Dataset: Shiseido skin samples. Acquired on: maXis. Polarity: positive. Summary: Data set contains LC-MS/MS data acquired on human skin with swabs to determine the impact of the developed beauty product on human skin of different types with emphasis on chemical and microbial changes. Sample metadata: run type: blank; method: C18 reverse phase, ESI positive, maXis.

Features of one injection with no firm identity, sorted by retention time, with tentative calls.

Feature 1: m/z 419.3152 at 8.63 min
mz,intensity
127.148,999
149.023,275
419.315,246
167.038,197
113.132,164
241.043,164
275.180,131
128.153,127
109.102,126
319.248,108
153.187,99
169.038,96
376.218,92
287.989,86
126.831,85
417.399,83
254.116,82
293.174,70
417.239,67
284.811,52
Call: Tentative composition C26H43O4+. Likely class: Benzene and substituted derivatives. Confidence 0.55.
Structure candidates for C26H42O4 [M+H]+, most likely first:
- bis(4,5-dimethylheptyl) benzene-1,2-dicarboxylate, CCC(C)C(C)CCCOC(=O)c1ccccc1C(=O)OCCCC(C)C(C)CC: 11%
- bis(2,5-dimethylheptan-4-yl) benzene-1,2-dicarboxylate, CCC(C)C(CC(C)C)OC(=O)c1ccccc1C(=O)OC(CC(C)C)C(C)CC: 4%
- Diisononyl phthalate, CC(C)CCCCCCOC(=O)c1ccccc1C(=O)OCCCCCCC(C)C: 4%
- Bis(3,5,5-trimethylhexyl) phthalate, CC(CCOC(=O)c1ccccc1C(=O)OCCC(C)CC(C)(C)C)CC(C)(C)C: 4%
- none of these: 77%
Annotated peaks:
- 109.102 = C8H13+
- 113.132 = C8H17+
- 127.148 = C9H19+
- 149.023 = C8H5O3+
- 293.174 = C17H25O4+
- 419.315 = precursor

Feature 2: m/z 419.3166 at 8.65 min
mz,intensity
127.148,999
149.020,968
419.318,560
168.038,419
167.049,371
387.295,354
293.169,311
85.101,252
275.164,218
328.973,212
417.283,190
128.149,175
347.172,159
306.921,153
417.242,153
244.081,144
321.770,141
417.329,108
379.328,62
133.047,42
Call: Tentative composition C26H43O4+. A better scan would help confirm this. Much of the strong signal is not assigned to this ion.

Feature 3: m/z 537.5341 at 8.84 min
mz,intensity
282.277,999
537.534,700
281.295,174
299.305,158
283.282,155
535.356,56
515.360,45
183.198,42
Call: [M+H]+ of C34H68N2O2; a weak lead is N-[2-(hexadecanoylamino)ethyl]hexadecanamide, CCCCCCCCCCCCCCCC(=O)NCCNC(=O)CCCCCCCCCCCCCCC or something close to it. Likely class: Fatty Acyls. Confidence 0.65.
Structure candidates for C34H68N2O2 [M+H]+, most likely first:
- N-[2-(hexadecanoylamino)ethyl]hexadecanamide, CCCCCCCCCCCCCCCC(=O)NCCNC(=O)CCCCCCCCCCCCCCC: 65%
- none of these: 35%
Annotated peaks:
- 281.295 = C18H37N2+
- 282.277 = C18H36NO+
- 299.305 = C18H39N2O+
- 537.534 = precursor

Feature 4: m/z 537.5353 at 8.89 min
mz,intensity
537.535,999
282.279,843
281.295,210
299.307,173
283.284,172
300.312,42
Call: [M+H]+ of C34H68N2O2; a weak lead is N-[2-(hexadecanoylamino)ethyl]hexadecanamide, CCCCCCCCCCCCCCCC(=O)NCCNC(=O)CCCCCCCCCCCCCCC or something close to it. Likely class: Fatty Acyls. Confidence 0.68.
Structure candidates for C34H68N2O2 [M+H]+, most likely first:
- N-[2-(hexadecanoylamino)ethyl]hexadecanamide, CCCCCCCCCCCCCCCC(=O)NCCNC(=O)CCCCCCCCCCCCCCC: 68%
- none of these: 32%
Annotated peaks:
- 281.295 = C18H37N2+
- 282.279 = C18H36NO+
- 299.307 = C18H39N2O+
- 537.535 = precursor

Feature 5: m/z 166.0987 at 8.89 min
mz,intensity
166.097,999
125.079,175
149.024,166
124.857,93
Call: Tentative composition C8H12N3O+. A better scan would help confirm this.

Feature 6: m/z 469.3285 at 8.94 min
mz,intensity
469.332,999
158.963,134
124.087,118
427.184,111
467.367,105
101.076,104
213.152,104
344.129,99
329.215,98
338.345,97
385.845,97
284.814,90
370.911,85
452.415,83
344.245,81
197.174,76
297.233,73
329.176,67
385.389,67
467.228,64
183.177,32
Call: The ion is C28H46NaO4+. This ion alone may not settle the call.

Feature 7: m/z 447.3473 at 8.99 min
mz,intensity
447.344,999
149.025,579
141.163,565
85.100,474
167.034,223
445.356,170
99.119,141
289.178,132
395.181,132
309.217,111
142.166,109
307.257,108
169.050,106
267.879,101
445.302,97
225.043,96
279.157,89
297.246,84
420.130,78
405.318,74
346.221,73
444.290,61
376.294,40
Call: Likely formula C28H46O4 ([M+H]+, ion C28H47O4+). Likely class: Benzene and substituted derivatives. Confidence 0.80.
Annotated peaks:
- 85.100 = C6H13+
- 99.119 = C7H15+
- 141.163 = C10H21+
- 149.025 = C8H5O3+
- 167.034 = C8H7O4+
- 169.050 = C8H9O4+
- 279.157 = C16H23O4+
- 289.178 = C18H25O3+
- 297.246 = C18H33O3+
- 447.344 = precursor

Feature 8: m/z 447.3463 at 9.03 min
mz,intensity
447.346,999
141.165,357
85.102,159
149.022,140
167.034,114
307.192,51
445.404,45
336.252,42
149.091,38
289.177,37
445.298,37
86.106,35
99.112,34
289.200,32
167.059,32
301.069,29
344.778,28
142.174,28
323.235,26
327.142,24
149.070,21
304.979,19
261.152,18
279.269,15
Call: Likely formula C28H46O4 ([M+H]+, ion C28H47O4+). Likely class: Benzene and substituted derivatives. Confidence 0.89.
Annotated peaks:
- 85.102 = C6H13+
- 141.165 = C10H21+
- 149.022 = C8H5O3+
- 167.034 = C8H7O4+
- 261.152 = C16H21O3+
- 279.269 = C19H35O+
- 289.177 = C18H25O3+
- 307.192 = C18H27O4+
- 447.346 = precursor

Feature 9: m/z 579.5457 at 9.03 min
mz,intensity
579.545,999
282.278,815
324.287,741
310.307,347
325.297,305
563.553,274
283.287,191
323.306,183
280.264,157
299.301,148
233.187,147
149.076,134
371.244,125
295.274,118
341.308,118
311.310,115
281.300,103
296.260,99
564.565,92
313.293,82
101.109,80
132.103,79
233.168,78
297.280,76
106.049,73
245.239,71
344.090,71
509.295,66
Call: Likely formula C36H70N2O3 ([M+H]+, ion C36H71N2O3+). A better scan would help confirm this. Confidence 0.78.
Structure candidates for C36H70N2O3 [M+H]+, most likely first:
- CCCCCCCCCCCCCCCC(=O)NCCN(C(C)=O)C(=O)CCCCCCCCCCCCCCC (in silico): 10%
- none of these: 90%
Annotated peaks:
- 101.109 = C5H13N2+
- 106.049 = C3H8NO3+
- 132.103 = C6H14NO2+
- 233.187 = C11H25N2O3+
- 280.264 = C18H34NO+
- 282.278 = C18H36NO+
- 295.274 = C18H35N2O+
- 296.260 = C18H34NO2+
- 297.280 = C19H37O2+
- 313.293 = C23H37+
- 323.306 = C20H39N2O+
- 324.287 = C20H38NO2+
- 341.308 = C21H41O3+
- 579.545 = precursor

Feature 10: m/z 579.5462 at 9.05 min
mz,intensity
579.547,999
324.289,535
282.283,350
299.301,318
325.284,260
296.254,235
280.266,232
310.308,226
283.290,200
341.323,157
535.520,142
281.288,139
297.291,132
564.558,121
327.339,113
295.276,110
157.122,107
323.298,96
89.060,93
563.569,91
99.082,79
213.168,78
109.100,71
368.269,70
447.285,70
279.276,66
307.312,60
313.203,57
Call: Likely formula C36H70N2O3 ([M+H]+, ion C36H71N2O3+). A better scan would help confirm this. Confidence 0.78.
Structure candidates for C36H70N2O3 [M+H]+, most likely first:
- CCCCCCCCCCCCCCCC(=O)NCCN(C(C)=O)C(=O)CCCCCCCCCCCCCCC (in silico): 10%
- none of these: 90%
Annotated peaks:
- 99.082 = C6H11O+
- 109.100 = C8H13+
- 157.122 = C9H17O2+
- 280.266 = C18H34NO+
- 295.276 = C18H35N2O+
- 297.291 = C18H37N2O+
- 307.312 = C20H39N2+
- 310.308 = C20H40NO+
- 323.298 = C21H39O2+
- 324.289 = C20H38NO2+
- 325.284 = C19H37N2O2+
- 327.339 = C20H43N2O+
- 535.520 = C34H67N2O2+
- 579.547 = precursor

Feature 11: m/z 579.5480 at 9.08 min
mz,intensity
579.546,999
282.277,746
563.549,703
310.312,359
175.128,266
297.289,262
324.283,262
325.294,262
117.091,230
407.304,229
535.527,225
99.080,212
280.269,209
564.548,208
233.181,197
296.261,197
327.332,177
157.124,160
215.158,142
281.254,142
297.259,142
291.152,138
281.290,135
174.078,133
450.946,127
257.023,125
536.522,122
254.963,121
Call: Tentative composition C36H71N2O3+. A better scan would help confirm this.

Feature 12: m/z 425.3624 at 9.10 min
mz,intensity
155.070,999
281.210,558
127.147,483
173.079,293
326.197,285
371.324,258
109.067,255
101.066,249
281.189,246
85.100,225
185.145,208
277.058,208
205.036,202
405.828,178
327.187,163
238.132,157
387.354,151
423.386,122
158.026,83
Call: Tentatively DINCH, CC(C)CCCCCCOC(=O)C1CCCCC1C(=O)OCCCCCCC(C)C (C26H48O4, [M+H]+).

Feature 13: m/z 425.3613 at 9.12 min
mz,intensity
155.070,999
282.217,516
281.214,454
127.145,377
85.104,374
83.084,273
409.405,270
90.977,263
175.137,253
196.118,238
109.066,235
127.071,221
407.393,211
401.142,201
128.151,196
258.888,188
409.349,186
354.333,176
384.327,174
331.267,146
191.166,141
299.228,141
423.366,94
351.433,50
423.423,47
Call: Tentatively DINCH, CC(C)CCCCCCOC(=O)C1CCCCC1C(=O)OCCCCCCC(C)C (C26H48O4, [M+H]+). Much of the strong signal is not assigned to this ion.

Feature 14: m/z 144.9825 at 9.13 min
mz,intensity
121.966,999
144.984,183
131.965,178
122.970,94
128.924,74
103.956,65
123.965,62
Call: Reads as inorganic or metal-containing ion. Confidence 0.80.

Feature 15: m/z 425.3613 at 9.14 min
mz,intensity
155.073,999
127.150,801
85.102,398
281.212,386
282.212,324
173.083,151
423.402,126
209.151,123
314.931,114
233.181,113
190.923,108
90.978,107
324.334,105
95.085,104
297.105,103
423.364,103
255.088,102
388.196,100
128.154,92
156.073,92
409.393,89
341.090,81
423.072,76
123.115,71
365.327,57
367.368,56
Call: Tentative composition C26H49O4+. Much of the strong signal is not assigned to this ion.
